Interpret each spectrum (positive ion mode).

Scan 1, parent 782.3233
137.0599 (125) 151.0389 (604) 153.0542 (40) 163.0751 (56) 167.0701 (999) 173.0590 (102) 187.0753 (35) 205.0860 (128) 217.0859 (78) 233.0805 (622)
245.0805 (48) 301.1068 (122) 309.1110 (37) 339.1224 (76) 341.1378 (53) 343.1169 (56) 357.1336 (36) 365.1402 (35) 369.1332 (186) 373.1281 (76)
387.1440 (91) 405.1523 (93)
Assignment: Ion C37H52NO17+, likely [M+NH4]+ of C37H48O17; structure open. This scan alone may not settle the call. (p = 0.83). Retention 4.2 min.
Peak formulas, by exact mass: 387.1440: C21H23O7+; 373.1281: C20H21O7+; 369.1332: C21H21O6+; 343.1169: C19H19O6+; 341.1378: C20H21O5+; 339.1224: C20H19O5+; 301.1068: C17H17O5+; 245.0805: C14H13O4+; 233.0805: C13H13O4+; 217.0859: C13H13O3+; 205.0860: C12H13O3+; 173.0590: C11H9O2+; 167.0701: C9H11O3+; 163.0751: C10H11O2+; 153.0542: C8H9O3+; 151.0389: C8H7O3+; 137.0599: C8H9O2+

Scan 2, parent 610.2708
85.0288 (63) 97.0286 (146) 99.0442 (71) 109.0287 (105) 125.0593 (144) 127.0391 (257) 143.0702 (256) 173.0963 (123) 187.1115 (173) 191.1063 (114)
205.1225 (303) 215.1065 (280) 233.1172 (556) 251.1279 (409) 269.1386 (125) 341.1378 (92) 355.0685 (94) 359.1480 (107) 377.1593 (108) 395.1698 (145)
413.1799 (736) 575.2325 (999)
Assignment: Ion C26H44NO15+, likely [M+NH4]+ of C26H40O15; structure open. This scan alone may not settle the call. (p = 0.85). Retention 4.3 min.
Peak formulas, by exact mass: 575.2325: C26H39O14+; 413.1799: C20H29O9+; 269.1386: C14H21O5+; 251.1279: C14H19O4+; 233.1172: C14H17O3+; 215.1065: C14H15O2+; 205.1225: C13H17O2+; 191.1063: C12H15O2+; 187.1115: C13H15O+; 173.0963: C12H13O+; 143.0702: C7H11O3+; 127.0391: C6H7O3+; 125.0593: C7H9O2+; 109.0287: C6H5O2+; 99.0442: C5H7O2+; 97.0286: C5H5O2+; 85.0288: C4H5O2+

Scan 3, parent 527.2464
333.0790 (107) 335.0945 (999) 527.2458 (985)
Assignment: Ion formula probably C24H40NaO11+. (p = 0.54). Retention 4.3 min.
Peak formulas, by exact mass: 527.2458: C24H40NaO11+ precursor; 335.0945: C11H20NaO10+; 333.0790: C11H18NaO10+

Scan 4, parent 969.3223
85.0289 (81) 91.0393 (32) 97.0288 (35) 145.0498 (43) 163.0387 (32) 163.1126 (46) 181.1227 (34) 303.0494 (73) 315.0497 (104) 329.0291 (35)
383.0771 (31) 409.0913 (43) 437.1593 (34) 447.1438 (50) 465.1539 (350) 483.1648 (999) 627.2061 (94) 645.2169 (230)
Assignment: Ion formula probably C44H57O24+. (p = 0.77). Retention 4.4 min.
Peak formulas, by exact mass: 645.2169: C32H37O14+; 627.2061: C32H35O13+; 483.1648: C26H27O9+; 465.1539: C26H25O8+; 447.1438: C26H23O7+; 409.0913: C22H17O8+; 315.0497: C16H11O7+; 303.0494: C15H11O7+; 163.1126: C11H15O+; 145.0498: C6H9O4+; 85.0289: C4H5O2+

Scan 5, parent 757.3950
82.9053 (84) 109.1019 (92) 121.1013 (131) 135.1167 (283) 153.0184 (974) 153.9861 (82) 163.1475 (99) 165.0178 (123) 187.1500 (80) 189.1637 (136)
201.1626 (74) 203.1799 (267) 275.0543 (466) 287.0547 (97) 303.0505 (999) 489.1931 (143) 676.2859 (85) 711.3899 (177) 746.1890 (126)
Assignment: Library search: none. No confident formula. Losses from the precursor: CH2O2 to 711.3899. Low-mass fragments fit 135.1167 C10H15+, 121.1013 C9H13+, 109.1019 C8H13+. Retention 4.5 min.

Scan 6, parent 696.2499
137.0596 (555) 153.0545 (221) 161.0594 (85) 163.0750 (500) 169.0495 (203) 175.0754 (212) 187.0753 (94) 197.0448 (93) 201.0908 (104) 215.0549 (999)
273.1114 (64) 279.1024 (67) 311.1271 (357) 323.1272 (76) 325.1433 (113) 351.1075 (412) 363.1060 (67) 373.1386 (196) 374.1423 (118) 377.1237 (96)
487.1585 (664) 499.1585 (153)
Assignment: Ion C32H42NO16+, likely [M+NH4]+ of C32H38O16; structure open. (p = 0.72). Retention 4.6 min.
Peak formulas, by exact mass: 499.1585: C26H27O10+; 487.1585: C25H27O10+; 377.1237: C19H21O8+; 373.1386: C16H23NO9+•; 351.1075: C17H19O8+; 325.1433: C20H21O4+; 323.1272: C20H19O4+; 311.1271: C19H19O4+; 279.1024: C18H15O3+; 273.1114: C16H17O4+; 215.0549: C9H11O6+; 201.0908: C13H13O2+; 197.0448: C9H9O5+; 187.0753: C12H11O2+; 175.0754: C11H11O2+; 169.0495: C8H9O4+; 163.0750: C10H11O2+; 161.0594: C10H9O2+; 153.0545: C8H9O3+; 137.0596: C8H9O2+

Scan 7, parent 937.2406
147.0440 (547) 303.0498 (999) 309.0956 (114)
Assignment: Ion formula probably C45H45O22+. (p = 0.79). Retention 4.6 min.
Peak formulas, by exact mass: 303.0498: C15H11O7+; 147.0440: C9H7O2+

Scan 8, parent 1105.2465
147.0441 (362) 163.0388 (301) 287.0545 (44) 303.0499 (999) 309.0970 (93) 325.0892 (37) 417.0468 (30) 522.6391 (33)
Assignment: Ion C47H54KO28+, likely [M+K]+ of C47H54O28; structure open. (p = 0.82). Retention 4.8 min.
Possible structures for C47H54O28 [M+K]+ (probability): 0.17 CC1OC(OCC2OC(Oc3c(-c4ccc(O)c(O)c4)oc4cc(O)cc(O)c4c3=O)C(OC3OC(CO)C(O)C(O)C3O)C(O)C2O)C(OC(=O)C=Cc2ccc(O)c(O)c2)C(OC2OCC(O)C(O)C2O)C1O; 0.83 something else
Peak formulas, by exact mass: 309.0970: C15H17O7+; 303.0499: C15H11O7+; 163.0388: C9H7O3+; 147.0441: C9H7O2+

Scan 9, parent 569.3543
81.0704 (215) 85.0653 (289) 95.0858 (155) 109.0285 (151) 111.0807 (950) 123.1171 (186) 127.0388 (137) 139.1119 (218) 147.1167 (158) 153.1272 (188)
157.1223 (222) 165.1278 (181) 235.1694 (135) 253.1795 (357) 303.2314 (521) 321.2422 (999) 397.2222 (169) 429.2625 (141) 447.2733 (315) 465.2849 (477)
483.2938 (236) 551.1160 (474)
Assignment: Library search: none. No confident formula. Low-mass fragments fit 165.1278 C11H17O+, 147.1167 C11H15+, 139.1119 C9H15O+, 123.1171 C9H15+, 111.0807 C7H11O+, 109.0285 C6H5O2+, 95.0858 C7H11+, 85.0653 C5H9O+, 81.0704 C6H9+. Retention 4.8 min.

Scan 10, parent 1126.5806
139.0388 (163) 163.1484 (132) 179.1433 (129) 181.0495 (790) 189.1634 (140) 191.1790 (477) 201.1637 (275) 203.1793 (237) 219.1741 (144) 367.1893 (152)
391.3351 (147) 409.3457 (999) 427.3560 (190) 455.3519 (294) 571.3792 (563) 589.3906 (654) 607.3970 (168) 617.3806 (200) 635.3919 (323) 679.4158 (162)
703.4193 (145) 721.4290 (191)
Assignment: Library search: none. No confident formula. Low-mass fragments fit 163.1484 C12H19+. Retention 4.9 min.

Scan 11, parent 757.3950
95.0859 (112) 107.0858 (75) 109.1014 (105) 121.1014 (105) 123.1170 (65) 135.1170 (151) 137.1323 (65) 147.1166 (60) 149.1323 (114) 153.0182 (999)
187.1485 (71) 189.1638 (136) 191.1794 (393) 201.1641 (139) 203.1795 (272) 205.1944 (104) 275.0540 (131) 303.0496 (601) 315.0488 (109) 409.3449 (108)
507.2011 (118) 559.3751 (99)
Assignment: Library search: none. No confident formula. Low-mass fragments fit 149.1323 C11H17+, 147.1166 C11H15+, 137.1323 C10H17+, 135.1170 C10H15+, 123.1170 C9H15+, 121.1014 C9H13+, 109.1014 C8H13+, 107.0858 C8H11+, 95.0859 C7H11+. Retention 4.9 min.

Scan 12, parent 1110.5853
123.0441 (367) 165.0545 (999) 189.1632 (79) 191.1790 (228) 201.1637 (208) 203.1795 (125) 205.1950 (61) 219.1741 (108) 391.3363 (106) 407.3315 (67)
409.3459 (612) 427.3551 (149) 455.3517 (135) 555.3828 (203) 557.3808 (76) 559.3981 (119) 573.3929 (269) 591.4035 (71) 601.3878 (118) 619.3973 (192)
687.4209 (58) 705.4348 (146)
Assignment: Ion formula probably C53H90NO23+. What was isolated is the M+2 isotope of that ion. (p = 0.55). Retention 4.9 min.

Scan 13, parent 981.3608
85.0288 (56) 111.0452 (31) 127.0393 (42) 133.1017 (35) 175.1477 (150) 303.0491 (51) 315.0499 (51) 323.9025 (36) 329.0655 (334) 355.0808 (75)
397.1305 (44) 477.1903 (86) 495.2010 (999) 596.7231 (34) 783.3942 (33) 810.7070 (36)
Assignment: Ion C47H57N4O19+, likely [M+H]+ of C47H56N4O19; structure open. This scan alone may not settle the call. (p = 0.75). Retention 4.9 min.
Peak formulas, by exact mass: 477.1903: C28H29O7+; 355.0808: C19H15O7+; 329.0655: C17H13O7+; 315.0499: C16H11O7+; 175.1477: C13H19+; 127.0393: C6H7O3+; 85.0288: C4H5O2+

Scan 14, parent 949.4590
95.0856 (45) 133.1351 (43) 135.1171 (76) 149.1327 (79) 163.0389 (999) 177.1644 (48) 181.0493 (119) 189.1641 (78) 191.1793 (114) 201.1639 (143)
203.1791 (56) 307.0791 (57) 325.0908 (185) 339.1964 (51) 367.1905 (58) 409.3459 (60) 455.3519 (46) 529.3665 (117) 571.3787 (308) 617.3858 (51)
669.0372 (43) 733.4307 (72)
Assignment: Ion formula probably C52H69O16+. (p = 0.51). Retention 5.0 min.
Peak formulas, by exact mass: 733.4307: C44H61O9+; 617.3858: C39H53O6+; 571.3787: C38H51O4+; 529.3665: C36H49O3+; 455.3519: C30H47O3+; 409.3459: C29H45O+; 367.1905: C23H27O4+; 339.1964: C22H27O3+; 325.0908: C15H17O8+; 203.1791: C15H23+; 201.1639: C15H21+; 191.1793: C14H23+; 189.1641: C14H21+; 181.0493: C9H9O4+; 177.1644: C13H21+; 163.0389: C9H7O3+; 149.1327: C11H17+; 135.1171: C10H15+; 95.0856: C7H11+

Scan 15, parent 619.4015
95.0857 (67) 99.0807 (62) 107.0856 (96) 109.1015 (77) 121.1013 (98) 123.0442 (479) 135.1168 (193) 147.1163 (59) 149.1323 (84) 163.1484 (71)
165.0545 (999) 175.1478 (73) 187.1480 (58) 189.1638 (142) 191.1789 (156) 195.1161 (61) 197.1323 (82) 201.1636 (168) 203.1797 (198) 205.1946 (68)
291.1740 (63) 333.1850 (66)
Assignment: Ion C39H55O6+, likely [M+H]+ of C39H54O6; structure open. Likely class: Prenol lipids. (p = 0.86). Retention 5.1 min.
Possible structures for C39H54O6 [M+H]+ (probability): 0.08 3-O-cis-Coumaroylmaslinic acid, CC1(C)CCC2(C(=O)O)CCC3(C)C(=CCC4C5(C)CC(O)C(OC(=O)C=Cc6ccc(O)cc6)C(C)(C)C5CCC43C)C2C1; 0.03 CC1CCC2(C(=O)O)CCC3(COc4ccc(C=CC(=O)O)cc4)C(=CCC4C5(C)CCC(O)C(C)(C)C5CCC43C)C2C1C; 0.89 something else
Peak formulas, by exact mass: 333.1850: C23H25O2+; 291.1740: C21H23O+; 205.1946: C15H25+; 203.1797: C15H23+; 201.1636: C15H21+; 197.1323: C15H17+; 195.1161: C15H15+; 191.1789: C14H23+; 189.1638: C14H21+; 187.1480: C14H19+; 175.1478: C13H19+; 165.0545: C9H9O3+; 163.1484: C12H19+; 149.1323: C11H17+; 147.1163: C11H15+; 135.1168: C10H15+; 123.0442: C7H7O2+; 121.1013: C9H13+; 109.1015: C8H13+; 107.0856: C8H11+; 99.0807: C6H11O+; 95.0857: C7H11+

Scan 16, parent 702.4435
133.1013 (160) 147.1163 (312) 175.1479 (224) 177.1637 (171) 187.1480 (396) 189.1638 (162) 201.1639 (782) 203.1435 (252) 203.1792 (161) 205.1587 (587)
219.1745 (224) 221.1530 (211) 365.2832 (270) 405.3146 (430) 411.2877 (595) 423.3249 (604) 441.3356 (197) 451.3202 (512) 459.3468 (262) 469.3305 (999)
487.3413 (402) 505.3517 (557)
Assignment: Ion C36H64NO12+, likely [M+NH4]+ of C36H60O12; structure open. Likely class: Prenol lipids. (p = 0.98). Retention 5.2 min.
Peak formulas, by exact mass: 505.3517: C30H49O6+; 459.3468: C29H47O4+; 365.2832: C26H37O+; 221.1530: C14H21O2+; 219.1745: C15H23O+; 205.1587: C14H21O+; 203.1792: C15H23+; 203.1435: C14H19O+; 201.1639: C15H21+; 189.1638: C14H21+; 187.1480: C14H19+; 177.1637: C13H21+; 175.1479: C13H19+; 147.1163: C11H15+; 133.1013: C10H13+

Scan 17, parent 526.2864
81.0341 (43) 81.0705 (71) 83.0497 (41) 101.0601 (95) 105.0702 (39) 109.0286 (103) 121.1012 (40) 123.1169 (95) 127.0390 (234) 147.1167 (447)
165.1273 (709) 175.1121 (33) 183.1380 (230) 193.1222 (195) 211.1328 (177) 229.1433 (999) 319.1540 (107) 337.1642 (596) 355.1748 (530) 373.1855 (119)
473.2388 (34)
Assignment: Ion C23H44NO12+, likely [M+NH4]+ of C23H40O12; structure open. This scan alone may not settle the call. (p = 0.85). Retention 5.2 min.
Peak formulas, by exact mass: 229.1433: C12H21O4+; 211.1328: C12H19O3+; 193.1222: C12H17O2+; 183.1380: C11H19O2+; 165.1273: C11H17O+; 147.1167: C11H15+; 127.0390: C6H7O3+; 123.1169: C9H15+; 121.1012: C9H13+; 109.0286: C6H5O2+; 101.0601: C5H9O2+; 83.0497: C5H7O+; 81.0705: C6H9+; 81.0341: C5H5O+

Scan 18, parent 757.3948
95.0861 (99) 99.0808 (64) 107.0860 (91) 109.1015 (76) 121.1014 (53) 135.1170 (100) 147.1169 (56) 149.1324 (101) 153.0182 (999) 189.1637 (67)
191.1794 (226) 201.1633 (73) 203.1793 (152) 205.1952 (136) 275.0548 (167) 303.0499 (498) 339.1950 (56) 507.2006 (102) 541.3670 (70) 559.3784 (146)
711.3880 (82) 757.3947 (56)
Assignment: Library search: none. Ranked ion formulas (unconfirmed): C45H57O10+ 0.65. If right, neutral C45H56O10, [M+H]+. If C45H57O10+: fragment formulas: 711.3880 C44H55O8+, 559.3784 C37H51O4+, 541.3670 C37H49O3+, 507.2006 C29H31O8+, 339.1950 C22H27O3+, 303.0499 C15H11O7+, 275.0548 C14H11O6+, 205.1952 C15H25+, 203.1793 C15H23+, 201.1633 C15H21+, 191.1794 C14H23+, 189.1637 C14H21+, 153.0182 C7H5O4+, 149.1324 C11H17+, 147.1169 C11H15+, 135.1170 C10H15+, 121.1014 C9H13+, 109.1015 C8H13+, 107.0860 C8H11+, 99.0808 C6H11O+, 95.0861 C7H11+. Retention 5.3 min.

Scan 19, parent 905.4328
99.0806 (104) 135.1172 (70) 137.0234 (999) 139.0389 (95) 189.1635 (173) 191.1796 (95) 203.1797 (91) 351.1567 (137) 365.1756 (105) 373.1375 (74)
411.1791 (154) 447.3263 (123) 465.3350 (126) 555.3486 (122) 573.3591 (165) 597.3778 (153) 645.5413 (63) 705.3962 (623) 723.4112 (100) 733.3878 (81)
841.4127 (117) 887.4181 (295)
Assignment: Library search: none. No confident formula. Low-mass fragments fit 135.1172 C10H15+, 99.0806 C6H11O+. Retention 5.3 min.

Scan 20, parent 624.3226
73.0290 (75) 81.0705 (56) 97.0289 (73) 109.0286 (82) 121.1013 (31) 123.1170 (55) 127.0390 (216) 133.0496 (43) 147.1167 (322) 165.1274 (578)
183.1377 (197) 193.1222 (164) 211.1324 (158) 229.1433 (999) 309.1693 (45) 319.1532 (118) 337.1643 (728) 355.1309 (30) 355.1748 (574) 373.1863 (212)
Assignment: Ion formula probably C28H50NO14+. This ion alone may not settle the call. (p = 0.51). Retention 5.4 min.
Peak formulas, by exact mass: 373.1863: C18H29O8+; 355.1748: C18H27O7+; 337.1643: C18H25O6+; 319.1532: C18H23O5+; 309.1693: C17H25O5+; 229.1433: C12H21O4+; 211.1324: C12H19O3+; 193.1222: C12H17O2+; 183.1377: C11H19O2+; 165.1274: C11H17O+; 147.1167: C11H15+; 133.0496: C5H9O4+; 127.0390: C6H7O3+; 123.1170: C9H15+; 109.0286: C6H5O2+; 97.0289: C5H5O2+; 81.0705: C6H9+; 73.0290: C3H5O2+

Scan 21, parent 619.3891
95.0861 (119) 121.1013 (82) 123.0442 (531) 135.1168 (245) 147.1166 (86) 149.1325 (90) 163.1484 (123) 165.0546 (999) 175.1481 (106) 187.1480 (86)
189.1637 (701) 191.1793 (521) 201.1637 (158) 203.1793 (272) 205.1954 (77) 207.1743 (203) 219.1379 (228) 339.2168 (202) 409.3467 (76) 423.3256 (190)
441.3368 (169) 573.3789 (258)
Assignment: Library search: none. No confident formula. Low-mass fragments fit 163.1484 C12H19+, 149.1325 C11H17+, 147.1166 C11H15+, 135.1168 C10H15+, 121.1013 C9H13+, 95.0861 C7H11+. Retention 5.5 min.

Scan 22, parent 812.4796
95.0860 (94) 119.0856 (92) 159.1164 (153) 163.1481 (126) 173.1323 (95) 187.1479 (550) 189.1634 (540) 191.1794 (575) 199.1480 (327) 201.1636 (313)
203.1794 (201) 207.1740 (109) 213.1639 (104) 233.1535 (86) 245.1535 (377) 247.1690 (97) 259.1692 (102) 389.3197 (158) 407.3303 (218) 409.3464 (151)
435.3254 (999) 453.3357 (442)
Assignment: Likely Wedelin, CC1(C)CCC2(C(=O)OC3OC(CO)C(O)C(O)C3O)CCC3(C)C(=CCC4C5(C)CCC(OC6OC(C(=O)O)C(O)C(O)C6O)C(C)(C)C5CCC43C)C2C1 or a close isomer (C42H66O14, [M+NH4]+). (p = 0.76). Retention 5.5 min.
Peak formulas, by exact mass: 453.3357: C30H45O3+; 435.3254: C30H43O2+; 409.3464: C29H45O+; 407.3303: C29H43O+; 389.3197: C29H41+; 259.1692: C17H23O2+; 247.1690: C16H23O2+; 245.1535: C16H21O2+; 233.1535: C15H21O2+; 213.1639: C16H21+; 207.1740: C14H23O+; 203.1794: C15H23+; 201.1636: C15H21+; 199.1480: C15H19+; 191.1794: C14H23+; 189.1634: C14H21+; 187.1479: C14H19+; 173.1323: C13H17+; 163.1481: C12H19+; 159.1164: C12H15+; 119.0856: C9H11+; 95.0860: C7H11+

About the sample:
Species: Sanguisorba minor
Mass spectrometer: Orbitrap Fusion
This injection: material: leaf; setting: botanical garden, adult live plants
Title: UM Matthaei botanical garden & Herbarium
Tags: Plant peptides
Accession: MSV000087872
